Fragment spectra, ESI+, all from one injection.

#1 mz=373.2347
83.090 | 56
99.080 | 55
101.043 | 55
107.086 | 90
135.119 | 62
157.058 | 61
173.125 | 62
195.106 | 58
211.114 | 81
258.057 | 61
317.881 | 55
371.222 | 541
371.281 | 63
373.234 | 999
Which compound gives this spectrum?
Ion formula probably C21H34NaO4+. RT 8.3 min.

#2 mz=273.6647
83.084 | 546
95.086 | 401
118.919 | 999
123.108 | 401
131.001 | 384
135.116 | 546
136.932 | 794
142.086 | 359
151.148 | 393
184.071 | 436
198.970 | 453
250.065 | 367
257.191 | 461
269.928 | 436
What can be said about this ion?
Reads as inorganic or metal-containing ion. This scan alone may not settle the call. Confidence 0.70. RT 8.3 min.

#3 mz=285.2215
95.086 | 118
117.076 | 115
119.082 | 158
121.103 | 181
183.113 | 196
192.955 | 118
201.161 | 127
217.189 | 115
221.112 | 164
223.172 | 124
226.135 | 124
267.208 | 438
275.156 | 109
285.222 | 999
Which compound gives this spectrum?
Ion formula probably C20H29O+. Much of the strong signal is not assigned to this ion. RT 8.4 min.

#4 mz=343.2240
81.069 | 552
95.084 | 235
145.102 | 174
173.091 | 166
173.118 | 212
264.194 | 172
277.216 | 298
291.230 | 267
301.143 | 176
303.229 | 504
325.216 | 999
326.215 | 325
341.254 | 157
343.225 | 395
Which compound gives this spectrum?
Ion C20H32NaO3+, likely [M+Na]+ of C20H32O3; structure open. RT 8.4 min.

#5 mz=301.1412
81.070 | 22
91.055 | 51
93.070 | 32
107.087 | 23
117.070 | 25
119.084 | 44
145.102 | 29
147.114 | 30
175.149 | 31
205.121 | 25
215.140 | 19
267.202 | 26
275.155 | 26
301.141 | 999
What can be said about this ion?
Ion formula probably C16H22NaO4+. RT 8.4 min.

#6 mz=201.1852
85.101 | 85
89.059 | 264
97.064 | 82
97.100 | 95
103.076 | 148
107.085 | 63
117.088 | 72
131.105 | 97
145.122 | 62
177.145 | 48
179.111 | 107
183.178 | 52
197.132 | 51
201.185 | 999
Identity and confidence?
Ion C12H25O2+, likely [M+H]+ of C12H24O2; structure open. RT 8.4 min.

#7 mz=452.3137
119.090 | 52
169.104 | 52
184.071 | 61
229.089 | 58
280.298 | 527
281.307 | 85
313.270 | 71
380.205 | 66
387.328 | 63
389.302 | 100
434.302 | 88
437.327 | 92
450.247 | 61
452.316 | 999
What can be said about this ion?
Ion formula probably C22H47NO6P+. RT 8.4 min.

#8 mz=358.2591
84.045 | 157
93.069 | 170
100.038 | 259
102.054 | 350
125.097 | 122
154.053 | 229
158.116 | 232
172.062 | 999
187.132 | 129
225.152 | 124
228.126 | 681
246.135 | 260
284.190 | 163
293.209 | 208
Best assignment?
Ion formula probably C19H36NO5+. This scan alone may not settle the call. RT 8.5 min.

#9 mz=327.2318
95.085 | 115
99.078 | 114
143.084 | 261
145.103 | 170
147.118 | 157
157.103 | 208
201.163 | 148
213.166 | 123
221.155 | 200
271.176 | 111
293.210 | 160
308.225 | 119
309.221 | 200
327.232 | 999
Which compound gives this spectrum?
Ion formula probably C22H31O2+. RT 8.5 min.

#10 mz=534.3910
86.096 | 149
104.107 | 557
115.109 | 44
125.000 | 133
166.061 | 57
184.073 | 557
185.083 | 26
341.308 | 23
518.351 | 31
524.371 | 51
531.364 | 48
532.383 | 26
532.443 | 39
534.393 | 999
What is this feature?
Ion C28H57NO6P+, likely [M+H]+ of C28H56NO6P; structure open. Class: Glycerophospholipids. Confidence 0.91. RT 8.5 min.
Peaks:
- m/z 86.096 C5H12N+
- m/z 104.107 C5H14NO+
- m/z 125.000 C2H6O4P+
- m/z 184.073 C5H15NO4P+
- m/z 534.393 C28H57NO6P+ (precursor)

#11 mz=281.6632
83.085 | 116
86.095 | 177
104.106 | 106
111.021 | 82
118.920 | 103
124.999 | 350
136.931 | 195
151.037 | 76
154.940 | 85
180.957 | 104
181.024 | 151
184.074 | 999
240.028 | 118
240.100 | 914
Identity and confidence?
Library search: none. No formula scored well. RT 8.5 min.

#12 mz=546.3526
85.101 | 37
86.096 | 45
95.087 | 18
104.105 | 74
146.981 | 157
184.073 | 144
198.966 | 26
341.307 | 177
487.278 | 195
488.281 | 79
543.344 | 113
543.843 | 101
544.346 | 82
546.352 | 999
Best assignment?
Tentatively the lipid LPC 18:0 or its isomer PC O-18:0 (C26H54NO7P, [M+Na]+). Confidence 0.58. RT 8.6 min.
Peaks:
- m/z 85.101 C6H13+
- m/z 86.096 C5H12N+
- m/z 146.981 C2H5NaO4P+
- m/z 341.307 C24H39N+•
- m/z 487.278 C23H45NaO7P+
- m/z 546.352 C26H54NNaO7P+ (precursor)

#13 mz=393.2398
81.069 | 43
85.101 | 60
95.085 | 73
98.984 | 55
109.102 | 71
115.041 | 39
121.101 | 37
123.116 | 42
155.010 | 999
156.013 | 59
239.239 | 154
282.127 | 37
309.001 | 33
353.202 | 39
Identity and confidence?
Ion formula probably C19H38O6P+. This scan alone may not settle the call. Confidence 0.83. RT 8.6 min.
Peaks:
- m/z 81.069 C6H9+
- m/z 85.101 C6H13+
- m/z 95.085 C7H11+
- m/z 98.984 H4O4P+
- m/z 109.102 C8H13+
- m/z 123.116 C9H15+
- m/z 155.010 C3H8O5P+

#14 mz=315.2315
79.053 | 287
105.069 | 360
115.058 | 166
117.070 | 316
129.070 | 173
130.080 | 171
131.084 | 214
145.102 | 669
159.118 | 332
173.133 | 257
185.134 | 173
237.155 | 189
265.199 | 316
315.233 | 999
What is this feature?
Ion C21H31O2+, likely [M+H]+ of C21H30O2; structure open. RT 8.6 min.

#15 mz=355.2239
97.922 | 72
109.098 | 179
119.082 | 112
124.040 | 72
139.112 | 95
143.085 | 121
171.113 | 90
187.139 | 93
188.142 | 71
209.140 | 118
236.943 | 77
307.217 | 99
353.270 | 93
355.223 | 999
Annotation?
Ion formula probably C21H32NaO3+. This scan alone may not settle the call. RT 8.6 min.

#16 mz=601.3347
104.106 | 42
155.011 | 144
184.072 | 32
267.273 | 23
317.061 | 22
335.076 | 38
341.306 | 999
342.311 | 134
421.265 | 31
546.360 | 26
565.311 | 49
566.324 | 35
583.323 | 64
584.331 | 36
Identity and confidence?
Tentatively the lipid LPI 18:0 (C27H53O12P, [M+H]+). This scan alone may not settle the call. Confidence 0.69. RT 8.7 min.
Peaks:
- m/z 155.011 C3H8O5P+
- m/z 341.306 C21H41O3+
- m/z 583.323 C27H52O11P+

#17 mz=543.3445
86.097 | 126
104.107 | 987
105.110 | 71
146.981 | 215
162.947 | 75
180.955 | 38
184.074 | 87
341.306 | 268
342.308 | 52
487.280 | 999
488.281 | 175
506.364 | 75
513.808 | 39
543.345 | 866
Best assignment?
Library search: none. No formula scored well. Small ions: 104.107 C5H14NO+, 86.097 C5H12N+. RT 8.7 min.

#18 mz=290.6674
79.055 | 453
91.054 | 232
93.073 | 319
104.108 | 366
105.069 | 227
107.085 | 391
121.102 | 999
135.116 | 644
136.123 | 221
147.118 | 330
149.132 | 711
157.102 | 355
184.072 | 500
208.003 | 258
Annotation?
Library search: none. No formula scored well. RT 8.7 min.

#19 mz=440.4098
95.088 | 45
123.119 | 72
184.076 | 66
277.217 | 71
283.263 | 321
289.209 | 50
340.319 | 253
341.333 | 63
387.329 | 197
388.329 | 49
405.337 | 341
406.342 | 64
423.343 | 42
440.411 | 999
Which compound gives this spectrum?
Ion formula probably C27H54NO3+. RT 8.7 min.

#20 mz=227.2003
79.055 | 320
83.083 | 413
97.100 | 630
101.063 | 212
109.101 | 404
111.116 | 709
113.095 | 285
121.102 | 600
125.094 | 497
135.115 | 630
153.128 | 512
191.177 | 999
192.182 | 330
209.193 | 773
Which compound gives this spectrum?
The ion is C14H27O2+. Much of the strong signal is not assigned to this ion. RT 8.7 min.

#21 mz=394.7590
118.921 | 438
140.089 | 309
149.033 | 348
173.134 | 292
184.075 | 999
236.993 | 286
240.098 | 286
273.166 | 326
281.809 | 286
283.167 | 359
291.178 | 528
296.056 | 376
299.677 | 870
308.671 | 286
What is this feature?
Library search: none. No formula scored well. RT 8.8 min.

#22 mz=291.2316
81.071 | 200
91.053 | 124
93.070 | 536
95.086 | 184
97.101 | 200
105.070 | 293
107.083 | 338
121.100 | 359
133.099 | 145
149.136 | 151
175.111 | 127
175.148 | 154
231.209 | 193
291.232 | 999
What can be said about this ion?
The ion is C19H31O2+. RT 8.8 min.

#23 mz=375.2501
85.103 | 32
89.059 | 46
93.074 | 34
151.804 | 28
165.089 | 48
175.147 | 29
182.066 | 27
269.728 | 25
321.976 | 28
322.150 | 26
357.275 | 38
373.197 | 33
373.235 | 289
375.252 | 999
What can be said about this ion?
Ion formula probably C21H36NaO4+. This scan alone may not settle the call. RT 8.8 min.

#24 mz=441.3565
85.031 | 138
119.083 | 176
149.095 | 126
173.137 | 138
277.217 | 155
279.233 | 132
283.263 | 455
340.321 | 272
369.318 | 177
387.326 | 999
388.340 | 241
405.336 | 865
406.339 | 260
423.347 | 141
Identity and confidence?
Ion formula probably C26H49O5+. Confidence 0.57. RT 8.8 min.
Peaks:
- m/z 279.233 C18H31O2+
- m/z 283.263 C18H35O2+
- m/z 387.326 C26H43O2+
- m/z 405.336 C26H45O3+
- m/z 423.347 C26H47O4+
Ranked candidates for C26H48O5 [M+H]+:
- CCCCCCCCCCCCCCCC(O)CC(O)CC(O)CC1CC=CC(=O)O1, p=0.15
- Passifloricin A, CCCCCCCCCCCCCCC(O)CCC(O)CC(O)CC1CC=CC(=O)O1, p=0.07
- Momordol, CCC(CO)C(O)CC(O)C(C)CCC(C)CCCC1(C)C(CC)C(=O)C=CC1(C)O, p=0.04
- something else, p=0.74

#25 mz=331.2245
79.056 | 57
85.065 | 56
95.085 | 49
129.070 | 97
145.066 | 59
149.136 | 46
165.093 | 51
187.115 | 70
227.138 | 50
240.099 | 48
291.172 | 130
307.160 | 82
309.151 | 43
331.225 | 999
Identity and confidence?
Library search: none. No formula scored well. Small ions: 129.070 C10H9+, 95.085 C7H11+, 85.065 C5H9O+. RT 8.8 min.

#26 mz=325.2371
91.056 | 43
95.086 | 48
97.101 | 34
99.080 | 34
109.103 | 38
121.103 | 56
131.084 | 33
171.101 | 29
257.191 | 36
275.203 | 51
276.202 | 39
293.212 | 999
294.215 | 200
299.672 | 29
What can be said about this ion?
Ion formula probably C19H33O4+. This scan alone may not settle the call. Confidence 0.81. RT 8.8 min.
Peaks:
- m/z 95.086 C7H11+
- m/z 293.212 C18H29O3+

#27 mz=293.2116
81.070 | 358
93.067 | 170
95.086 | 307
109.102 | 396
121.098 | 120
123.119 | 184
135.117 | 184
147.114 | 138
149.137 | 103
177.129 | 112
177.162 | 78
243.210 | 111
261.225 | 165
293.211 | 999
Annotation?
Ion formula probably C18H29O3+. RT 8.8 min.

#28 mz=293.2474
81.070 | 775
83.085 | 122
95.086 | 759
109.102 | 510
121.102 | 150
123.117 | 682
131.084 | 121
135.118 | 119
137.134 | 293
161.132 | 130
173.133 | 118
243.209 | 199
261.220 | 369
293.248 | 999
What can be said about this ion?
Tentatively the lipid FA 18:3 methyl ester (C19H32O2, [M+H]+). Confidence 0.52. RT 8.8 min.
Peaks:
- m/z 81.070 C6H9+
- m/z 83.085 C6H11+
- m/z 95.086 C7H11+
- m/z 109.102 C8H13+
- m/z 123.117 C9H15+
- m/z 161.132 C12H17+
- m/z 293.248 C19H33O2+ (precursor)

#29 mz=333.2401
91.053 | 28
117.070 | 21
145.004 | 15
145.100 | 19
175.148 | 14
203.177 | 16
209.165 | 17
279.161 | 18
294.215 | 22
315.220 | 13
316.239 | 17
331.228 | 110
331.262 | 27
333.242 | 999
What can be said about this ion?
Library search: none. No formula scored well. RT 8.9 min.

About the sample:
Organism: Homo sapiens
Mass spectrometer: maXis 4G
Preparation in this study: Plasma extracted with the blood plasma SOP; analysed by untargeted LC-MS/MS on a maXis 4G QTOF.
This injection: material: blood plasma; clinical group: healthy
Title: Nobel twin study blood plasma
